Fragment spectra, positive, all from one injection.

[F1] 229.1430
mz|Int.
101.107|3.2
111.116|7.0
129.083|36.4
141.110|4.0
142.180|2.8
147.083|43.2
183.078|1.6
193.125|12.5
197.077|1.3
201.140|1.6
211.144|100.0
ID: Ion formula probably C12H21O4+. A better scan would help confirm this. Much of the strong signal is not assigned to this ion. It comes off at 386 s.

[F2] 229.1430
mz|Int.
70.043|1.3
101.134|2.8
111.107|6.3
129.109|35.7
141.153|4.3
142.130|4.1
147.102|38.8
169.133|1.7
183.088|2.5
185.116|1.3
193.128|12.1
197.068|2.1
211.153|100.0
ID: Ion formula probably C12H21O4+. A better scan would help confirm this. Much of the strong signal is not assigned to this ion. It comes off at 383 s.

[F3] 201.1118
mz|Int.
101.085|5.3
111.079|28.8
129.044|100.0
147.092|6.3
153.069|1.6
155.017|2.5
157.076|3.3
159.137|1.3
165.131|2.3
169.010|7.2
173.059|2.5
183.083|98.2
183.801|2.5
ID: Ion formula probably C10H17O4+. A better scan would help confirm this. Much of the strong signal is not assigned to this ion. It comes off at 386 s.

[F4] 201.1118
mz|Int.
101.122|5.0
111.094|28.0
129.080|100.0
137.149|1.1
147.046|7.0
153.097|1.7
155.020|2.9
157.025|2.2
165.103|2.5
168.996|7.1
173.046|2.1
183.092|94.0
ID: Ion formula probably C10H17O4+. A better scan would help confirm this. Much of the strong signal is not assigned to this ion. It comes off at 384 s.

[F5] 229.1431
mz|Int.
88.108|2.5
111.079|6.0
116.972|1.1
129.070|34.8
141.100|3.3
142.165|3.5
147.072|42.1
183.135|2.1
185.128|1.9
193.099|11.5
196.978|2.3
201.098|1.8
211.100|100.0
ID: Ion formula probably C12H21O4+. A better scan would help confirm this. Much of the strong signal is not assigned to this ion. It comes off at 384 s.

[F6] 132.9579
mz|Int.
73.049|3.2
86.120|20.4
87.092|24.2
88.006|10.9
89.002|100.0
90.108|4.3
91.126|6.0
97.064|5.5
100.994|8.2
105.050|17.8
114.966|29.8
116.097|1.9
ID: Likely inorganic or metal-containing ion. A better scan would help confirm this. It comes off at 381 s.

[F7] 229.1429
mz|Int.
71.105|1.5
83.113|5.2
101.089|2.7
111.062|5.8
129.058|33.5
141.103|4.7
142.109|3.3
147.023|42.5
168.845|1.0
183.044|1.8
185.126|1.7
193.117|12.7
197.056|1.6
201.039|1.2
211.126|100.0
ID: Ion formula probably C12H21O4+. A better scan would help confirm this. Much of the strong signal is not assigned to this ion. It comes off at 381 s.

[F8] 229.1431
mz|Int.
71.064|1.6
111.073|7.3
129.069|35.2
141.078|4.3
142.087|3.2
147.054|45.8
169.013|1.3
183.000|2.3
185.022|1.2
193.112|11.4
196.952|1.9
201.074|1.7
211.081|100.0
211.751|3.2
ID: Composition C12H21O4+; not identified further. A better scan would help confirm this. Much of the strong signal is not assigned to this ion. It comes off at 385 s.

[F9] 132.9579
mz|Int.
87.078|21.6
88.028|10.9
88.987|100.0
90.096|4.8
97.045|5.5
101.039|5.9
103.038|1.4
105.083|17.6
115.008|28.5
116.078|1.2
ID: Likely inorganic or metal-containing ion. A better scan would help confirm this. It comes off at 384 s.

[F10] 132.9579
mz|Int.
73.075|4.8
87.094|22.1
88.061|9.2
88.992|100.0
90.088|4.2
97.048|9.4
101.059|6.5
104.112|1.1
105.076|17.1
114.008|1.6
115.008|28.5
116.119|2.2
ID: Likely inorganic or metal-containing ion. A better scan would help confirm this. It comes off at 385 s.

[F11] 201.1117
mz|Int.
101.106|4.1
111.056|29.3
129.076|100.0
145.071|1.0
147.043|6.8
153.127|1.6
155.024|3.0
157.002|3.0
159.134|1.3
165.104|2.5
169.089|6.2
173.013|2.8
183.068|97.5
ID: Ion formula probably C10H17O4+. A better scan would help confirm this. Much of the strong signal is not assigned to this ion. It comes off at 383 s.

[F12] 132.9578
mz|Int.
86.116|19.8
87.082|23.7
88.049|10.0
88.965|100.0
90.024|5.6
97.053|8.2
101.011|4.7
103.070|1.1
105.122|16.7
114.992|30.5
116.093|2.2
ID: Likely inorganic or metal-containing ion. A better scan would help confirm this. It comes off at 383 s.

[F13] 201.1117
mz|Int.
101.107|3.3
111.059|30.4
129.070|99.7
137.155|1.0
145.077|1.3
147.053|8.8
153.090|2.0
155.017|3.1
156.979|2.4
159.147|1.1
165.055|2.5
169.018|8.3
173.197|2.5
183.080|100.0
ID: Ion formula probably C10H17O4+. A better scan would help confirm this. Much of the strong signal is not assigned to this ion. It comes off at 382 s.

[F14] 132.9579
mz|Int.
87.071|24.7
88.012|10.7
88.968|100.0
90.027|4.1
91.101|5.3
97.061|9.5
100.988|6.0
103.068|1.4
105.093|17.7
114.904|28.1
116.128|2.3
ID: Likely inorganic or metal-containing ion. A better scan would help confirm this. It comes off at 382 s.

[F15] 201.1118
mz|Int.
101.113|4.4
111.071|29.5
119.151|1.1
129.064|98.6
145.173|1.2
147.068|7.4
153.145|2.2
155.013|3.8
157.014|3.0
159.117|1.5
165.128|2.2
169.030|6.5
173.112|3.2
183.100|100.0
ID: Ion formula probably C10H17O4+. A better scan would help confirm this. Much of the strong signal is not assigned to this ion. It comes off at 385 s.

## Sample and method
Organism or sample type: Homo sapiens
Instrument: LTQ Orbitrap Velos (Thermo Scientific)
Study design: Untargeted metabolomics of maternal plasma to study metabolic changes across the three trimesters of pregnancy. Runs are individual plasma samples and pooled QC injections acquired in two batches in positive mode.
Sample: material: maternal plasma
Data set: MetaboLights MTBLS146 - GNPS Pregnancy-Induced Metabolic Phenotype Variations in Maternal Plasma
Tags: Homo sapiens
